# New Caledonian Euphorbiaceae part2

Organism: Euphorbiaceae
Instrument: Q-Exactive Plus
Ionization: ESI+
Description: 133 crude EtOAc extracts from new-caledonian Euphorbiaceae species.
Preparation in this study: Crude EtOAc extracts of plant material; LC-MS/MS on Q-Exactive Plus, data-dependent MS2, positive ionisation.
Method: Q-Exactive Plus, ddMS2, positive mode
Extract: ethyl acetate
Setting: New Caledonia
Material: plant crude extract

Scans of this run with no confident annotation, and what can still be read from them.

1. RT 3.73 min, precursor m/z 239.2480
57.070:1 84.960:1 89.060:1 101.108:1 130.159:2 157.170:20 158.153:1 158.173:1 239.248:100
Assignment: Small ions: 157.170 C9H21N2+, 130.159 C8H20N+.

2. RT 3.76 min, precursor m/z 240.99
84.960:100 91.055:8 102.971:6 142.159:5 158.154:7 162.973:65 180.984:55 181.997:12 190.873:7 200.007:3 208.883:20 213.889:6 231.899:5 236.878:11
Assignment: Likely inorganic or metal-containing ion. Confidence 0.80.

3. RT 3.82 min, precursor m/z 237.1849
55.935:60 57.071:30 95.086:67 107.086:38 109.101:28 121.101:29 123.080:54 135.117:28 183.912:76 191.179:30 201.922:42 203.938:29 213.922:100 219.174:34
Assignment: Small ions: 135.117 C10H15+, 123.080 C8H11O+, 109.101 C8H13+, 107.086 C8H11+, 95.086 C7H11+.

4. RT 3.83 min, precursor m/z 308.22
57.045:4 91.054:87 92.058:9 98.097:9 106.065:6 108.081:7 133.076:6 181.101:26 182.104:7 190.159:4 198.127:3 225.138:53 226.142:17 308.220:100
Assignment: Likely formula C21H26N2 ([M+H]+, ion C21H27N2+). The selected precursor is its M+1 isotope peak. Confidence 0.90.

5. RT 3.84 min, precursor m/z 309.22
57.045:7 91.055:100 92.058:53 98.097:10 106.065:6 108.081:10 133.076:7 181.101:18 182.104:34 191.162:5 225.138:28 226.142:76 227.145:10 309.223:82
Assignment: Small ions: 108.081 C7H10N+, 106.065 C7H8N+, 98.097 C6H12N+, 91.055 C7H7+. Often a marker: 91.055 (benzyl or tropylium); isomers are possible.

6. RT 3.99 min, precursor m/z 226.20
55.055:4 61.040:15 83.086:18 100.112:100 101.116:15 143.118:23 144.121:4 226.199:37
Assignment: C13H24N2O, seen as [M+H]+; assigned to Dicyclohexylurea, O=C(NC1CCCCC1)NC1CCCCC1. Class: Organic carbonic acids and derivatives. The selected precursor is its M+1 isotope peak. Confidence 0.91.

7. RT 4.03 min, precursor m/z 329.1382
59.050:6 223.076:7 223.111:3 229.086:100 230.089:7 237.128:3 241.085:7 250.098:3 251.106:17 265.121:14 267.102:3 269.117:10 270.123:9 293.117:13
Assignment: No annotation.

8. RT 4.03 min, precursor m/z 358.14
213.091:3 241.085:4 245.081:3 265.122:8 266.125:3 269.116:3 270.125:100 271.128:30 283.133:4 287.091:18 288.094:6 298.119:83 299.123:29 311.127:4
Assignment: Not annotated.

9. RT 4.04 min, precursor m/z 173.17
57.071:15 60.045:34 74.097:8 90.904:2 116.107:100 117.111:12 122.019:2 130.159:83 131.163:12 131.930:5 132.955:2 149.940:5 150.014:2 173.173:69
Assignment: Unknown.

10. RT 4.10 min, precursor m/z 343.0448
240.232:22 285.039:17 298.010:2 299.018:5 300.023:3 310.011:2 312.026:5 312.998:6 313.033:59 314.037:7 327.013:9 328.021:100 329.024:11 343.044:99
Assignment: Unassigned.

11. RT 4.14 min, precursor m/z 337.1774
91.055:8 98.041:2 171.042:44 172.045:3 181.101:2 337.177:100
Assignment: Small ions: 91.055 C7H7+. Often a marker: 91.055 (benzyl or tropylium); isomers are possible.

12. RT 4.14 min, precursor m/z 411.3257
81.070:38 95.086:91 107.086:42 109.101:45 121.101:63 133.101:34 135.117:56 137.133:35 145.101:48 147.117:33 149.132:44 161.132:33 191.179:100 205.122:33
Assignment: Small ions: 161.132 C12H17+, 149.132 C11H17+, 147.117 C11H15+, 145.101 C11H13+, 137.133 C10H17+, 135.117 C10H15+, 133.101 C10H13+, 109.101 C8H13+, 107.086 C8H11+, 95.086 C7H11+, 81.070 C6H9+.

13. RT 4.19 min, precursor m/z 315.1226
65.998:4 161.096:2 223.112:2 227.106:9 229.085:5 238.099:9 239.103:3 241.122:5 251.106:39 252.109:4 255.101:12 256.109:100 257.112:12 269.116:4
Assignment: No confident match or formula.

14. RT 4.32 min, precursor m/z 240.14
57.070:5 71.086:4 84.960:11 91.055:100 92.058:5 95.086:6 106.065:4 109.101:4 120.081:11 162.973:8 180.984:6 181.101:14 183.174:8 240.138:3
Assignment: Small ions: 120.081 C8H10N+, 95.086 C7H11+, 91.055 C7H7+. Often a marker: 91.055 (benzyl or tropylium); isomers are possible.

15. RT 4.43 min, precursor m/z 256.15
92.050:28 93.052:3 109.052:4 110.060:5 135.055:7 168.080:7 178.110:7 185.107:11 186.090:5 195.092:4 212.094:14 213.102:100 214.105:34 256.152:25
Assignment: Small ions: 110.060 C6H8NO+, 92.050 C6H6N+.

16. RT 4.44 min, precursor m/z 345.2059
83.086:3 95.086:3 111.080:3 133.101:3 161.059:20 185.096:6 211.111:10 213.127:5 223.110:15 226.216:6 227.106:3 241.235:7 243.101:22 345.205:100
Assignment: Small ions: 133.101 C10H13+, 111.080 C7H11O+, 95.086 C7H11+, 83.086 C6H11+.

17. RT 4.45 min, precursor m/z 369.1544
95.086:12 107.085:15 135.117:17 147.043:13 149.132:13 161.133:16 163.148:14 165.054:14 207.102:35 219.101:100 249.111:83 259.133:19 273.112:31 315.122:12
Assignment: Small ions: 161.133 C12H17+, 149.132 C11H17+, 135.117 C10H15+, 107.085 C8H11+, 95.086 C7H11+.

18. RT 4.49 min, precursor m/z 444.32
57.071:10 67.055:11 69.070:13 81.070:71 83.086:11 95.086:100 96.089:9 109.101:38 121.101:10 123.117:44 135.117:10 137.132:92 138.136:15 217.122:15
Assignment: Ion formula probably C28H43O4+. The selected precursor is its M+1 isotope peak. Confidence 0.55.

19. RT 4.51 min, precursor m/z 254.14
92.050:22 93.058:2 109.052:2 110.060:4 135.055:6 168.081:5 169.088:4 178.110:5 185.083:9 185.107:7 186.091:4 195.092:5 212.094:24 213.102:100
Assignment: Small ions: 92.050 C6H6N+.

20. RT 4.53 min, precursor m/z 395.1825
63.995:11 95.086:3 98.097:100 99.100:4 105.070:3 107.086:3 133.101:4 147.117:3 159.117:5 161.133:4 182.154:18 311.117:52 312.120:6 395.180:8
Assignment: Small ions: 159.117 C12H15+, 98.097 C6H12N+.

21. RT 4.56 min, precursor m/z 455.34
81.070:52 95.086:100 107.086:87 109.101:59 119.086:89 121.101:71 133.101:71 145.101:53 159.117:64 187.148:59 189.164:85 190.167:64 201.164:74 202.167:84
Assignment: Small ions: 159.117 C12H15+, 145.101 C11H13+, 133.101 C10H13+, 119.086 C9H11+, 109.101 C8H13+, 107.086 C8H11+, 95.086 C7H11+, 81.070 C6H9+.

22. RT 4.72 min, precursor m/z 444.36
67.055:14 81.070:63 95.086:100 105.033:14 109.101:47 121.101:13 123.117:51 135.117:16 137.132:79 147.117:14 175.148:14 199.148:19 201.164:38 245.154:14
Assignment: Small ions: 147.117 C11H15+, 137.132 C10H17+, 135.117 C10H15+, 123.117 C9H15+, 109.101 C8H13+, 95.086 C7H11+, 81.070 C6H9+, 67.055 C5H7+.

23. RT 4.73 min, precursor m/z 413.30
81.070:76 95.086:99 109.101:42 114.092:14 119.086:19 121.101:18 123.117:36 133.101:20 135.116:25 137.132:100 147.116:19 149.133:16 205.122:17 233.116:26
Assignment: Small ions: 149.133 C11H17+, 137.132 C10H17+, 133.101 C10H13+, 123.117 C9H15+, 119.086 C9H11+, 114.092 C6H12NO+, 109.101 C8H13+, 95.086 C7H11+, 81.070 C6H9+.

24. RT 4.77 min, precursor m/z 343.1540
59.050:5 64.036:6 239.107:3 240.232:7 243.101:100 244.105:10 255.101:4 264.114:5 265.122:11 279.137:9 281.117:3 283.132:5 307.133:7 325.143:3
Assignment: Unassigned.

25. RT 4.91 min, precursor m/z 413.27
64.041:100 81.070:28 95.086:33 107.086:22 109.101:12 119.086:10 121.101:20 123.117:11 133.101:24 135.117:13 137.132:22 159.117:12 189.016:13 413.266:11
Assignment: Small ions: 137.132 C10H17+, 135.117 C10H15+, 133.101 C10H13+, 123.117 C9H15+, 119.086 C9H11+, 109.101 C8H13+, 107.086 C8H11+, 95.086 C7H11+, 81.070 C6H9+.

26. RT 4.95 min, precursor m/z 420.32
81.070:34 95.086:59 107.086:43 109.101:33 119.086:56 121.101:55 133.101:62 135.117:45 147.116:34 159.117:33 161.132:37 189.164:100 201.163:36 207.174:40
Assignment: Ion formula probably C26H43O4+. The selected precursor is its M+1 isotope peak. Confidence 0.63.

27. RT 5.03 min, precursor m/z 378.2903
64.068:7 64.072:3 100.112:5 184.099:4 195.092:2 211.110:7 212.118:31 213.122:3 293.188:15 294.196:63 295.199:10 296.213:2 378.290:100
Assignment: Small ions: 100.112 C6H14N+.

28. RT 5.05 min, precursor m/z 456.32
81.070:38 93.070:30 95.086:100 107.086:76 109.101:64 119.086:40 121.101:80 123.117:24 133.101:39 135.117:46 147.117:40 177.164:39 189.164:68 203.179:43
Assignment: Ion formula probably C29H43O4+. The selected precursor is its M+1 isotope peak. Confidence 0.65.

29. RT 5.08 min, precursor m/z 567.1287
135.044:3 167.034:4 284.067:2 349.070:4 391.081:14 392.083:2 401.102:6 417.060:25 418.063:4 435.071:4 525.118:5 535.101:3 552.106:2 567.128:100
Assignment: No confident match or formula.
